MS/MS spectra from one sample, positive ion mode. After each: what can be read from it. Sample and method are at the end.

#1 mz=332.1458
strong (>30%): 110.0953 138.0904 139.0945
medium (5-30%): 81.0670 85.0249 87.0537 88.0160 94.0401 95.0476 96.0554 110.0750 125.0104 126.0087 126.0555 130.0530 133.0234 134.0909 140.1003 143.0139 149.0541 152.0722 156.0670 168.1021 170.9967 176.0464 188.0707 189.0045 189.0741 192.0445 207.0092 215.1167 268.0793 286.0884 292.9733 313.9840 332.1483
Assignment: Small ions: 126.0555 C6H8NO2+, 87.0537 C3H7N2O+. Retention 0.6 min.

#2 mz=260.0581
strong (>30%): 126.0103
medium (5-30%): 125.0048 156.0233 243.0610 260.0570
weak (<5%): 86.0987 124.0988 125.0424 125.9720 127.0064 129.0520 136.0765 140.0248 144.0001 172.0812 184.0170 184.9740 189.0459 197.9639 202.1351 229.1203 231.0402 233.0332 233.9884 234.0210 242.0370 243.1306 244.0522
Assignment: Ranked ion formulas (unconfirmed): C10H14NO5S+ (score 0.21, explains 51%). Retention 0.8 min.

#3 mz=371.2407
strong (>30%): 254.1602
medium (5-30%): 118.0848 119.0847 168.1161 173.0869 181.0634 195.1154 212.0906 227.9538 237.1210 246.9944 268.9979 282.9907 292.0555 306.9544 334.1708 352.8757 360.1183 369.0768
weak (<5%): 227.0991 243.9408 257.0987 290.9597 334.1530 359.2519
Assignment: Small ions: 119.0847 C9H11+, 118.0848 C5H12NO2+. Retention 1.1 min.

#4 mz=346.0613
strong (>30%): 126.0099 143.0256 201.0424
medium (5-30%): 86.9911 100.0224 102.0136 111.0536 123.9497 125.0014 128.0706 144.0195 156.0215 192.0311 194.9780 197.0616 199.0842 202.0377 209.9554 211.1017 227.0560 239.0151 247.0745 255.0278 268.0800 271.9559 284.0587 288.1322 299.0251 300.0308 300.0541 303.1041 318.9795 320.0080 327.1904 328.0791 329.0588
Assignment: Neutral losses: CH2O2 to 300.0541. Ranked ion formulas (unconfirmed): C13H17ClN3O4S+ (score 0.11, explains 84%). Retention 1.2 min.

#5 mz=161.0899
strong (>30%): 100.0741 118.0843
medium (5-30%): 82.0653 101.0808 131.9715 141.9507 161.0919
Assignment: Best ion formula, uncertain: C6H13N2O3+. A better scan would help confirm this. Confidence 0.52. Retention 1.2 min.
Peaks: 161.0919 = C6H13N2O3+ precursor | 118.0843 = C5H12NO2+ (loss of HNCO) | 100.0741 = C5H10NO+ (loss of CH3NO2) | 82.0653 = C5H8N+ (loss of CH5NO3)

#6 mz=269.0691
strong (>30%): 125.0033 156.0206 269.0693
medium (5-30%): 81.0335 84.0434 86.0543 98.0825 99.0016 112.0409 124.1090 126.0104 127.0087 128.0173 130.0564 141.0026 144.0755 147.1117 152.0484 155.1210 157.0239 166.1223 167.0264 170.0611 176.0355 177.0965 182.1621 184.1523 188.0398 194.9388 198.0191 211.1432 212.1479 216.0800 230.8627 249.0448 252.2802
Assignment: Ranked ion formulas (unconfirmed): C10H13N4O3S+ (score 0.28, explains 62%). Retention 2.1 min.

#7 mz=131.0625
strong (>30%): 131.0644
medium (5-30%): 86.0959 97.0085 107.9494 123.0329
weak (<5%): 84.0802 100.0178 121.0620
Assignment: Small ions: 84.0802 C5H10N+. Retention 2.2 min.

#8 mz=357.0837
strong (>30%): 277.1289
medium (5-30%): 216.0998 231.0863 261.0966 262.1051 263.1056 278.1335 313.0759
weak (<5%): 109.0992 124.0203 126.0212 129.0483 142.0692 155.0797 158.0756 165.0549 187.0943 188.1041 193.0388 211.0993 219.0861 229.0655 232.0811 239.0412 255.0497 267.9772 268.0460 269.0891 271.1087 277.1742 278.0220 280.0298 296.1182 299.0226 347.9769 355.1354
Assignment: Best ion formula, uncertain: C19H14N2NaO4+. Another ion of the same compound would help confirm this. Some main peaks are unassigned, so the spectrum may be mixed. Retention 2.2 min.

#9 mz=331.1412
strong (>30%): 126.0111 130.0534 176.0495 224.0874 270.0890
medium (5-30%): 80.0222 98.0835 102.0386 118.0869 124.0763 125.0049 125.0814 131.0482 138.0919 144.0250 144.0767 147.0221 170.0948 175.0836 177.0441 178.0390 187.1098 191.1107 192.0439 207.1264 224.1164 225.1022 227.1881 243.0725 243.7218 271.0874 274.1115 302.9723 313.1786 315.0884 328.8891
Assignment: Small ions: 124.0763 C7H10NO+, 80.0222 C3H2N3+. Retention 2.2 min.

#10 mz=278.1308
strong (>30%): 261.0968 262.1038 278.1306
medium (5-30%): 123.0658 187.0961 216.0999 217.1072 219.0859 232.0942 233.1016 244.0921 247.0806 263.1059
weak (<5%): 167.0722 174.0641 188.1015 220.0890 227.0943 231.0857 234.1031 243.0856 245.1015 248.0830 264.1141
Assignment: Tentatively 3-Desmethyltrimethoprim, COc1cc(Cc2cnc(N)nc2N)cc(O)c1OC or a related isomer (C13H16N4O3, [M+H]+). What was isolated is the M+1 isotope of that ion. Confidence 0.55. Retention 2.3 min.

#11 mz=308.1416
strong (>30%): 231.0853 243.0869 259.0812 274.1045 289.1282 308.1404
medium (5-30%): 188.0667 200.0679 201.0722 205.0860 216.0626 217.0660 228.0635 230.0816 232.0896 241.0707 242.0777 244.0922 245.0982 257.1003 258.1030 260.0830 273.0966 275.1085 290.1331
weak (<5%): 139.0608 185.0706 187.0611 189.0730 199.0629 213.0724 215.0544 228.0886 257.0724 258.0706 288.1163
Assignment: Likely formula C14H18N4O4 ([M+H]+, ion C14H19N4O4+). What was isolated is the M+1 isotope of that ion. Confidence 0.80. Retention 2.3 min.

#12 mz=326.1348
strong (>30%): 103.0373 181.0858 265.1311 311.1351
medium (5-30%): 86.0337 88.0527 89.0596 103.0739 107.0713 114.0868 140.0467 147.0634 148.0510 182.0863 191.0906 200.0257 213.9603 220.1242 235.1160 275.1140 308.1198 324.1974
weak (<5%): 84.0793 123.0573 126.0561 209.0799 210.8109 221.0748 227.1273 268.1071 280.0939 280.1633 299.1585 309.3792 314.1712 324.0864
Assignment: Tentatively 4-methoxy-N-[(3,4,5-trimethoxyphenyl)methyl]aniline, COc1ccc(NCc2cc(OC)c(OC)c(OC)c2)cc1 (C17H21NO4, [M+Na]+). Confidence 0.68. Retention 2.5 min.
Peaks: 280.0939 = C15H15NNaO3+ (loss of C2H6O) | 221.0748 = C10H14NaO4+ | 209.0799 = C11H13O4+ | 181.0858 = C10H13O3+ | 147.0634 = C6H11O4+ | 103.0739 = C5H11O2+ | 103.0373 = C4H7O3+ | 84.0793 = C5H10N+
Structure candidates for C17H21NO4 [M+Na]+, most likely first: 0.68 4-methoxy-N-[(3,4,5-trimethoxyphenyl)methyl]aniline, COc1ccc(NCc2cc(OC)c(OC)c(OC)c2)cc1 | 0.32 something else

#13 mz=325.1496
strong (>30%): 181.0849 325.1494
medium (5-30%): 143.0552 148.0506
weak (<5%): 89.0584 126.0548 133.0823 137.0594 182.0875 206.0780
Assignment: Likely formula C14H20N4O5 ([M+H]+, ion C14H21N4O5+). Confidence 0.71. Retention 2.5 min.
Peaks: 325.1494 = C14H21N4O5+ precursor | 181.0849 = C10H13O3+ | 143.0552 = C4H7N4O2+

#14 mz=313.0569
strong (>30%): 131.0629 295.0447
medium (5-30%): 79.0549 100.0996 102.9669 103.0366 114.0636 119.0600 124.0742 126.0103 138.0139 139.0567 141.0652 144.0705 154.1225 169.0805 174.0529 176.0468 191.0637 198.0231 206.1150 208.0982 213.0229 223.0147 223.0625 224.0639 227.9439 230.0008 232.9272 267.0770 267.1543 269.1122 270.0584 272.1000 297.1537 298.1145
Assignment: Neutral losses: H2O to 295.0447. Small ions: 103.0366 C4H7O3+, 79.0549 C6H7+. Ranked ion formulas (unconfirmed): C9H14N4NaO5S+ (score 0.09, explains 74%). Retention 2.5 min.

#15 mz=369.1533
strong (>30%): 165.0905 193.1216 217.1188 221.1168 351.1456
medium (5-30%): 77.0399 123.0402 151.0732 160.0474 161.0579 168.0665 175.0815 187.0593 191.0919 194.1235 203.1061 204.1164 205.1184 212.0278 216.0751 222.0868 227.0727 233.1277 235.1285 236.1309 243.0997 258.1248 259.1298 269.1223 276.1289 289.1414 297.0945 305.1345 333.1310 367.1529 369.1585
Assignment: Neutral losses: 2 H2O to 333.1310. Ranked ion formulas (unconfirmed): C19H21N4O4+ (score 0.56, explains 92%). Top candidate: [M+H]+ of C19H20N4O4. Under C19H21N4O4+: main product ions: 351.1456 C19H19N4O3+, 333.1310 C19H17N4O2+, 297.0945 C15H13N4O3+, 269.1223 C11H17N4O4+, 259.1298 C16H19O3+, 243.0997 C15H15O3+, 233.1277 C13H17N2O2+, 221.1168 C13H17O3+, 216.0751 C11H10N3O2+, 203.1061 C13H15O2+, 193.1216 C12H17O2+, 191.0919 C9H11N4O+, 187.0593 C9H7N4O+, 175.0815 C5H11N4O3+, 165.0905 C10H13O2+, 161.0579 C10H9O2+, 151.0732 C9H11O2+, 123.0402 C2H7N2O4+. Retention 2.5 min.

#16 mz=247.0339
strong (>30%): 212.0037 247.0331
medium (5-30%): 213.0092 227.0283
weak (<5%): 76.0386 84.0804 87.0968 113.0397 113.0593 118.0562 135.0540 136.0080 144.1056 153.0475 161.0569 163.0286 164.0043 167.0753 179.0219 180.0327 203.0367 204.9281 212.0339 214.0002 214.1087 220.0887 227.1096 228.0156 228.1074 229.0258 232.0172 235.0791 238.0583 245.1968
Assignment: Best ion formula, uncertain: C9H9F2N2O2S+. Retention 2.6 min.

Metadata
Organism or sample type: Homo sapiens
MS platform: maXis
Study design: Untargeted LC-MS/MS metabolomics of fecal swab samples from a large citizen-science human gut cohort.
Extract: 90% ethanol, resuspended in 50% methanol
Material: feces
Clinical group: unhealthy (not otherwise specified)
Title: AmericanGut3K dataset
